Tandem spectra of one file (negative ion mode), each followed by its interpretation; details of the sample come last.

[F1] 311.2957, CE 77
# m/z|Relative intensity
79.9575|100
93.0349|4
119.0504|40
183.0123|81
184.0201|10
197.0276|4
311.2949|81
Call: Likely formula C20H40O2 ([M-H]-, ion C20H39O2-). The spectrum may be mixed. RT 47 s.

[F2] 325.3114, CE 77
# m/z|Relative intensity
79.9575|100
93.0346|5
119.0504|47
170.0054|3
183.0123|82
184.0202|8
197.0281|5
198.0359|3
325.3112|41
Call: Ion formula probably C21H41O2-. The spectrum may be mixed. RT 46 s.

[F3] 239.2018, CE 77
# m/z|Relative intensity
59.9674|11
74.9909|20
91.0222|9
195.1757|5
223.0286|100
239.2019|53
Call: The ion is C15H27O2-. Much of the strong signal is not assigned to this ion. The spectrum may be mixed. RT 46 s.

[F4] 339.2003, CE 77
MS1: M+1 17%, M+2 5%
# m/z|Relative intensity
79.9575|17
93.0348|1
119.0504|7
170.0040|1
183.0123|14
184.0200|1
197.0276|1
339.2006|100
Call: Likely calcium adduct ion: CaC13H35N2O3S-. Estimated probability 0.50. RT 46 s.

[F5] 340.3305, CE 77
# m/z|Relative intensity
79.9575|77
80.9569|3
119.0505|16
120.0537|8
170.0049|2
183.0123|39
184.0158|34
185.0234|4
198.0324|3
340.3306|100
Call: Ion formula probably C22H43O2-. What was isolated is the M+1 isotope of that ion. The spectrum may be mixed. RT 47 s.

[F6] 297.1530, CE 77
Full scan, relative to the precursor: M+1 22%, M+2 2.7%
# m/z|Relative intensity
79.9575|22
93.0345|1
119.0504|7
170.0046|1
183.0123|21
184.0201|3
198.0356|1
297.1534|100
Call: [M-H]- of C16H26O3S; a weak lead is 4-decan-3-ylbenzenesulfonic acid, CCCCCCCC(CC)c1ccc(S(=O)(=O)O)cc1 or something close to it. Estimated probability 0.51. RT 47 s.
Ranked candidates for C16H26O3S [M-H]-: 4-decan-3-ylbenzenesulfonic acid, CCCCCCCC(CC)c1ccc(S(=O)(=O)O)cc1, p=26% | 4-decan-5-ylbenzenesulfonic acid, CCCCCC(CCCC)c1ccc(S(=O)(=O)O)cc1, p=13% | C10-LAS, CCCCCCC(CCC)c1ccc(S(=O)(=O)O)cc1, p=10% | 4-decan-2-ylbenzenesulfonic acid, CCCCCCCCC(C)c1ccc(S(=O)(=O)O)cc1, p=9% | none of these, p=42%
Peak formulas, by exact mass: 119.0504 = C8H7O- (loss of C8H18O2S) | 183.0123 = C8H7O3S- (loss of C8H18) | 184.0201 = C8H8O3S-• | 297.1534 = C16H25O3S- (precursor)

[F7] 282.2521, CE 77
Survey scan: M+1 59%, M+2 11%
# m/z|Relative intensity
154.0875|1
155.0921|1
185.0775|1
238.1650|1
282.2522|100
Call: The ion is C18H33O2-. What was isolated is the M+1 isotope of that ion. RT 45 s.

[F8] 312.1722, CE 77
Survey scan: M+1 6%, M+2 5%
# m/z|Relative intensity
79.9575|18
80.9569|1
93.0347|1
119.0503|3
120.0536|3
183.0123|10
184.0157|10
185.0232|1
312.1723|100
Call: Likely formula C17H28O3S ([M-H]-, ion C17H27O3S-). What was isolated is the M+1 isotope of that ion. Estimated probability 0.93. RT 46 s.

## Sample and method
Organism: Escherichia coli
Acquired on: Thermo Orbitrap Exploris 240
Material: bacterial cell pellet
Strain: clinical isolate
Treatment: untreated growth control
Time: 2 h
Sample metadata: sample source: E coli bacteria medium supernatant; timepoint: 2h
Data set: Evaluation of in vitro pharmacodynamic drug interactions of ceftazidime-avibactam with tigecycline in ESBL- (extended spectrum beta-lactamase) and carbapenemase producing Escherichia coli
